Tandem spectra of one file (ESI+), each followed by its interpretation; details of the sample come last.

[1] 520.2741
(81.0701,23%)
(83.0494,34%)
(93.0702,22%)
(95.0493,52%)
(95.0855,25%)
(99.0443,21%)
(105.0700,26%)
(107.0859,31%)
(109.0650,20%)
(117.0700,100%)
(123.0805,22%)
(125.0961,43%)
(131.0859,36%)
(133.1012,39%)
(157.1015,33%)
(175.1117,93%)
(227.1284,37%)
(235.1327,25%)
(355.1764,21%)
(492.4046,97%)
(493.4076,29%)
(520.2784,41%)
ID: Small ions: 157.1015 C12H13+, 133.1012 C10H13+, 131.0859 C10H11+, 117.0700 C9H9+, 107.0859 C8H11+, 105.0700 C8H9+, 95.0855 C7H11+, 93.0702 C7H9+, 81.0701 C6H9+. tR 184 s.

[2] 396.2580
(55.0547,19%) <C4H7+>
(67.0546,20%) <C5H7+>
(79.0545,13%) <C6H7+>
(83.0857,20%) <C6H11+>
(89.0598,35%) <C4H9O2+>
(97.1013,66%) <C7H13+>
(107.0704,19%) <C4H11O3+>
(107.0855,27%) <C8H11+>
(109.1013,14%) <C8H13+>
(111.0441,18%) <C6H7O2+>
(125.0962,100%) <C8H13O+>
(135.0806,14%) <C9H11O+>
(153.0911,21%) <C9H13O2+>
(155.0704,40%) <C8H11O3+>
(163.1330,48%) <C8H19O3+>
(171.1018,24%) <C9H15O3+>
(173.0810,34%) <C8H13O4+>
(189.1122,73%) <C9H17O4+>
(217.1072,64%) <C10H17O5+>
(227.1280,70%)
(245.1380,22%)
(261.1331,17%)
ID: Likely formula C18H34O8 ([M+NH4]+, ion C18H38NO8+). This scan alone may not settle the call. tR 185 s.
Chance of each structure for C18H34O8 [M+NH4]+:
- CCCCOCCOCCOCCOCCOC(=O)CCCCC(=O)O: 7%
- CCCCOCCOCCOC(=O)CCCCC(=O)OCCOCCO (in silico): 6%
- something else: 87%

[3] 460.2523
(59.0497,48%) <C3H7O+>
(81.0700,16%) <C6H9+>
(83.0494,18%) <C5H7O+>
(89.0598,25%) <C4H9O2+>
(93.0700,17%) <C7H9+>
(95.0854,19%) <C7H11+>
(99.0442,37%) <C5H7O2+>
(107.0855,23%) <C8H11+>
(109.0649,17%) <C7H9O+>
(121.0651,27%) <C8H9O+>
(125.0962,21%) <C8H13O+>
(133.1014,20%) <C10H13+>
(137.0597,28%) <C8H9O2+>
(153.0914,18%) <C9H13O2+>
(163.1122,17%) <C11H15O+>
(165.0915,17%) <C10H13O2+>
(175.1119,31%) <C12H15O+>
(183.1015,19%) <C10H15O3+>
(199.0958,24%) <C10H15O4+>
(227.1272,21%) <C12H19O4+>
(235.1329,100%) <C14H19O3+>
(236.1359,20%)
ID: Ion formula probably C22H38NO9+. tR 185 s.

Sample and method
Organism or sample type: Homo sapiens
MS platform: Q Exactive
Sample metadata: extract: ethanol-water (9:1); time: day 2; material: arm skin swab; method: C18 reverse phase, positive ESI, Q Exactive
